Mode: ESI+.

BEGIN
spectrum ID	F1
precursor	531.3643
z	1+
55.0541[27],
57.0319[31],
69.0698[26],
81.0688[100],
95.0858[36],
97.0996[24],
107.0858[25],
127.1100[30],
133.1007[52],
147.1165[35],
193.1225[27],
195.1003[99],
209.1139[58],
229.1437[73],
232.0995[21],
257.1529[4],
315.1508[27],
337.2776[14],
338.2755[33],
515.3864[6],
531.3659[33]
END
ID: Best ion formula, uncertain: C30H52NaO6+. A better scan would help confirm this. Elutes at 10.0 min.
Peak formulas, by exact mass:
  55.0541 C4H7+
  69.0698 C5H9+
  81.0688 C6H9+
  95.0858 C7H11+
  107.0858 C8H11+
  133.1007 C10H13+
  147.1165 C11H15+
  193.1225 C12H17O2+
  195.1003 C11H15O3+
  209.1139 C10H18NaO3+
  229.1437 C12H21O4+
  531.3659 C30H52NaO6+ precursor

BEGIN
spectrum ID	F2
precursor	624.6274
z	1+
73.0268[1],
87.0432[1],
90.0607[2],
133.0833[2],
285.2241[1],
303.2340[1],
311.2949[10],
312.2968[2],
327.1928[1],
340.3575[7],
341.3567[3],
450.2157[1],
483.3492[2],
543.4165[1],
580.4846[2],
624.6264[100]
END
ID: Best ion formula, uncertain: C40H82NO3+. Elutes at 10.0 min.
Peak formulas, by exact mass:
  87.0432 C4H7O2+
  311.2949 C20H39O2+
  340.3575 C22H46NO+
  624.6264 C40H82NO3+ precursor
Chance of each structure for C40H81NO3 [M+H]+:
  2-[2-hydroxyethyl(octadecyl)amino]ethyl octadecanoate, CCCCCCCCCCCCCCCCCCN(CCO)CCOC(=O)CCCCCCCCCCCCCCCCC (17%)
  none of these (83%)

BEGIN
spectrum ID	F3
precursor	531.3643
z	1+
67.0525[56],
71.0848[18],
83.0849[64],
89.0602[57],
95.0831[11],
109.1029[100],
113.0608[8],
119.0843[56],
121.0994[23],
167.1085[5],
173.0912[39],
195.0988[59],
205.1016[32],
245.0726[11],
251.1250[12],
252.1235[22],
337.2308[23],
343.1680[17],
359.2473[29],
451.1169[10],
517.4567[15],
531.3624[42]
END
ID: Best ion formula, uncertain: C30H52NaO6+. Elutes at 10.0 min.
Peak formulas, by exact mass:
  71.0848 C5H11+
  83.0849 C6H11+
  195.0988 C9H16NaO3+
  205.1016 C16H13+
  251.1250 C12H20NaO4+
  531.3624 C30H52NaO6+ precursor

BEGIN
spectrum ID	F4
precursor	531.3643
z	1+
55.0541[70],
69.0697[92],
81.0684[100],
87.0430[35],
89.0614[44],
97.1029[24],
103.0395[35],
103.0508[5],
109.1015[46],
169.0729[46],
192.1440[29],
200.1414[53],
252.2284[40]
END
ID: Best ion formula, uncertain: C30H52NaO6+. A better scan would help confirm this. Elutes at 10.0 min.
Peak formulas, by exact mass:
  55.0541 C4H7+
  69.0697 C5H9+
  87.0430 C4H7O2+
  103.0395 C4H7O3+
  109.1015 C8H13+

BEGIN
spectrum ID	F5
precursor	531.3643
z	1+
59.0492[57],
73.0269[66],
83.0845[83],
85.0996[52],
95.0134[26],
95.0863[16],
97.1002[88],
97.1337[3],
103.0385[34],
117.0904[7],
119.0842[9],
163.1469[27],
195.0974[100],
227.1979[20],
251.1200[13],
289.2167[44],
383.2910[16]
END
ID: Best ion formula, uncertain: C30H52NaO6+. A better scan would help confirm this. Elutes at 10.1 min.
Peak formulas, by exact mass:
  59.0492 C3H7O+
  83.0845 C6H11+
  95.0134 C5H3O2+
  95.0863 C7H11+
  97.1002 C7H13+
  103.0385 C4H7O3+
  117.0904 C6H13O2+
  289.2167 C19H29O2+
  383.2910 C24H40NaO2+

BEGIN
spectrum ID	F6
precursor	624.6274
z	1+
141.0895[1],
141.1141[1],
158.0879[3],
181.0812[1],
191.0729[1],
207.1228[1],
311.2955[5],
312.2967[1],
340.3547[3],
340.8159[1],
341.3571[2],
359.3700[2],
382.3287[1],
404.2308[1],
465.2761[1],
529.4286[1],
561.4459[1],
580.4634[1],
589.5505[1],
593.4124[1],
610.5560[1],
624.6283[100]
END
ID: The ion is C40H82NO3+. A better scan would help confirm this. Elutes at 10.1 min.

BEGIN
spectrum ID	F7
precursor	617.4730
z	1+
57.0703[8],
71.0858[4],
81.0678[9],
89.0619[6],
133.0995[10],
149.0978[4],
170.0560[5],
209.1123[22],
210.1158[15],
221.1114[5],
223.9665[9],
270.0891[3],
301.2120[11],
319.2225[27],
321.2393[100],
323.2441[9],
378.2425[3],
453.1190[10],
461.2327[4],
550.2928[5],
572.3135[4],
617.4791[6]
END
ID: Best ion formula, uncertain: C36H66NaO6+. Elutes at 10.1 min.
Peak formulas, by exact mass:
  57.0703 C4H9+
  301.2120 C18H30NaO2+
  319.2225 C18H32NaO3+
  321.2393 C18H34NaO3+
  617.4791 C36H66NaO6+ precursor

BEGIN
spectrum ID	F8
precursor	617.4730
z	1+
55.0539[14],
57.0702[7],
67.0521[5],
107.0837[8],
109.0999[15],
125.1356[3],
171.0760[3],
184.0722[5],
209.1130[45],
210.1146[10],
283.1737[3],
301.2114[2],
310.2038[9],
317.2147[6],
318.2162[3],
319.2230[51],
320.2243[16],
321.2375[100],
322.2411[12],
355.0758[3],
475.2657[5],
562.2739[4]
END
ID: Fragments with one fitting formula: 57.0702 C4H9+, 55.0539 C4H7+. Elutes at 10.1 min.

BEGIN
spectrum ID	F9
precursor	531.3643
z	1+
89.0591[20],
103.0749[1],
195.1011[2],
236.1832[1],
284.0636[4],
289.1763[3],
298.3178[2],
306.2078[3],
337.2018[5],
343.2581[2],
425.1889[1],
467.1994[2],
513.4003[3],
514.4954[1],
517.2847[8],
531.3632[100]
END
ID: Best ion formula, uncertain: C30H52NaO6+. A better scan would help confirm this. Elutes at 10.1 min.
Peak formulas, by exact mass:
  195.1011 C11H15O3+
  289.1763 C16H26NaO3+
  337.2018 C19H29O5+
  343.2581 C21H36NaO2+
  531.3632 C30H52NaO6+ precursor

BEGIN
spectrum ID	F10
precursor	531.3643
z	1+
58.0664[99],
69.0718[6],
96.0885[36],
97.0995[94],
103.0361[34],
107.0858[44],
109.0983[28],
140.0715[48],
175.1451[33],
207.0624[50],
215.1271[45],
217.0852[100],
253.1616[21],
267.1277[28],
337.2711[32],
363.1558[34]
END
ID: Best ion formula, uncertain: C30H52NaO6+. A better scan would help confirm this. Elutes at 10.1 min.

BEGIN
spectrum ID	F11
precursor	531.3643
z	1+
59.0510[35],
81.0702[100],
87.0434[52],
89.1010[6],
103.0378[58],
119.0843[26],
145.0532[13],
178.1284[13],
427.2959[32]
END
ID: Best ion formula, uncertain: C30H52NaO6+. A better scan would help confirm this. Elutes at 10.1 min.
Peak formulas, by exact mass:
  81.0702 C6H9+
  87.0434 C4H7O2+

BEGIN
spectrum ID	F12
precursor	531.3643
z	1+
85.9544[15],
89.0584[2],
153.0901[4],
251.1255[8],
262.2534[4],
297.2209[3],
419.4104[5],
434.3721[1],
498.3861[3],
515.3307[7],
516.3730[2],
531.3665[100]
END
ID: Best ion formula, uncertain: C30H52NaO6+. A better scan would help confirm this. Elutes at 10.1 min.

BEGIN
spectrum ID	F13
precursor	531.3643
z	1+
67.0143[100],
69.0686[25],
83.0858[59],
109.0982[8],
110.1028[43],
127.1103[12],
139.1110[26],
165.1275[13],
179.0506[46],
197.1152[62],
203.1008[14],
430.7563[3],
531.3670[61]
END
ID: Best ion formula, uncertain: C30H52NaO6+. A better scan would help confirm this. Elutes at 10.1 min.

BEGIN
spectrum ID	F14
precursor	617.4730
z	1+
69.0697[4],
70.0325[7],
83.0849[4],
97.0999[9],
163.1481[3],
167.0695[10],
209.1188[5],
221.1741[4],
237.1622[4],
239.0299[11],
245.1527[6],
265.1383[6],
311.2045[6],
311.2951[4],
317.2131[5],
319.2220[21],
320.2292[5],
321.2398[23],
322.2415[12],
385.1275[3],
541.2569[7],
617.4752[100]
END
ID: Fragments with one fitting formula: 163.1481 C12H19+, 83.0849 C6H11+, 69.0697 C5H9+. Elutes at 10.1 min.

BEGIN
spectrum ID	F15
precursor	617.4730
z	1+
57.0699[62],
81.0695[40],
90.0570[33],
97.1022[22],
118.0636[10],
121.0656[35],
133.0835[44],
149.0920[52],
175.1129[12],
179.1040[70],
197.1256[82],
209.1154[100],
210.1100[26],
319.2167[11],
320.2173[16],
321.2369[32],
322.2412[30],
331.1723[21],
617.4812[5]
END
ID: Fragments with one fitting formula: 121.0656 C8H9O+, 81.0695 C6H9+, 57.0699 C4H9+. Elutes at 10.1 min.

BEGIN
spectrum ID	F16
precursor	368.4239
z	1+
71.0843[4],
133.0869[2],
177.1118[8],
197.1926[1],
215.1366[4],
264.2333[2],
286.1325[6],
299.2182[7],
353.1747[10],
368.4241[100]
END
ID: Best ion formula, uncertain: C25H54N+. Elutes at 10.2 min.

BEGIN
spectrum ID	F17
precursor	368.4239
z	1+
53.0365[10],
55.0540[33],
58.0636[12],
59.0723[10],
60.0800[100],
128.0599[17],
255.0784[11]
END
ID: [M]+ of C25H54N; a weak lead is docosyl(trimethyl)azanium, CCCCCCCCCCCCCCCCCCCCCC[N+](C)(C)C or something close to it. Class: Organonitrogen compounds. Elutes at 10.2 min.
Peak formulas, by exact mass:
  55.0540 C4H7+
  60.0800 C3H10N+
Chance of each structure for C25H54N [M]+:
  docosyl(trimethyl)azanium, CCCCCCCCCCCCCCCCCCCCCC[N+](C)(C)C (63%)
  none of these (37%)

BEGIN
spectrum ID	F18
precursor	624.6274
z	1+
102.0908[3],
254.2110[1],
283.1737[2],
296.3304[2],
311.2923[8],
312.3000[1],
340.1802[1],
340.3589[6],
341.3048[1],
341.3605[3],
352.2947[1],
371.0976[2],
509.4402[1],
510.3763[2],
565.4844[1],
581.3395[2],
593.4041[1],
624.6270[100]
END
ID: [M+H]+ of C40H81NO3; a weak lead is 2-[2-hydroxyethyl(octadecyl)amino]ethyl octadecanoate, CCCCCCCCCCCCCCCCCCN(CCO)CCOC(=O)CCCCCCCCCCCCCCCCC or something close to it. A better scan would help confirm this. Elutes at 10.2 min.
Peak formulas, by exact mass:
  102.0908 C5H12NO+
  254.2110 C15H28NO2+
  296.3304 C20H42N+
  311.2923 C20H39O2+
  340.3589 C22H46NO+
  341.3048 C21H41O3+
  624.6270 C40H82NO3+ precursor
Chance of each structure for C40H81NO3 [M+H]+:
  2-[2-hydroxyethyl(octadecyl)amino]ethyl octadecanoate, CCCCCCCCCCCCCCCCCCN(CCO)CCOC(=O)CCCCCCCCCCCCCCCCC (65%)
  none of these (35%)

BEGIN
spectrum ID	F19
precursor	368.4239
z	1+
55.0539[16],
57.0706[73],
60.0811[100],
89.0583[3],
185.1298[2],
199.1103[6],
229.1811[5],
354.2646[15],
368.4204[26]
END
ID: [M]+ of C25H54N; probably docosyl(trimethyl)azanium, CCCCCCCCCCCCCCCCCCCCCC[N+](C)(C)C or a near isomer. Elutes at 10.2 min.
Peak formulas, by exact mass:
  55.0539 C4H7+
  57.0706 C4H9+
  60.0811 C3H10N+
  368.4204 C25H54N+ precursor
Chance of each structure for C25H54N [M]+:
  docosyl(trimethyl)azanium, CCCCCCCCCCCCCCCCCCCCCC[N+](C)(C)C (74%)
  none of these (26%)

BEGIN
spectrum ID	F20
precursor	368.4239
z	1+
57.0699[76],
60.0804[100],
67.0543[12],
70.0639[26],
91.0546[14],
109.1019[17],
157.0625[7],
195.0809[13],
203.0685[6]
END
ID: Best ion formula, uncertain: C25H54N+. Elutes at 10.2 min.
Peak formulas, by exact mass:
  57.0699 C4H9+
  60.0804 C3H10N+
Chance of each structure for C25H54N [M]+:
  docosyl(trimethyl)azanium, CCCCCCCCCCCCCCCCCCCCCC[N+](C)(C)C (11%)
  methyltrioctylammonium, CCCCCCCC[N+](C)(CCCCCCCC)CCCCCCCC (7%)
  none of these (82%)

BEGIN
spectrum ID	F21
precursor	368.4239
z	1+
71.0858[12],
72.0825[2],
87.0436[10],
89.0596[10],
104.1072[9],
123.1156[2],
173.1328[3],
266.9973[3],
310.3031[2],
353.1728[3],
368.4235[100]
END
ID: Best ion formula, uncertain: C25H54N+. Elutes at 10.2 min.

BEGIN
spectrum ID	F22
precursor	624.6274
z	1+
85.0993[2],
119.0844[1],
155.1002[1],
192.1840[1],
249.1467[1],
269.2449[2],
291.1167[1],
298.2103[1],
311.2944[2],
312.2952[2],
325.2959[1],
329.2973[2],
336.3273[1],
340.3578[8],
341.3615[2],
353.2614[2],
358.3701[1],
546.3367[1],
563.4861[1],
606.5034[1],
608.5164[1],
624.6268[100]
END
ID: Best ion formula, uncertain: C40H82NO3+. Elutes at 10.2 min.

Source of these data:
Species: Tolypocladium inflatum
Instrument: 6545 Q-TOF LC/MS
Preparation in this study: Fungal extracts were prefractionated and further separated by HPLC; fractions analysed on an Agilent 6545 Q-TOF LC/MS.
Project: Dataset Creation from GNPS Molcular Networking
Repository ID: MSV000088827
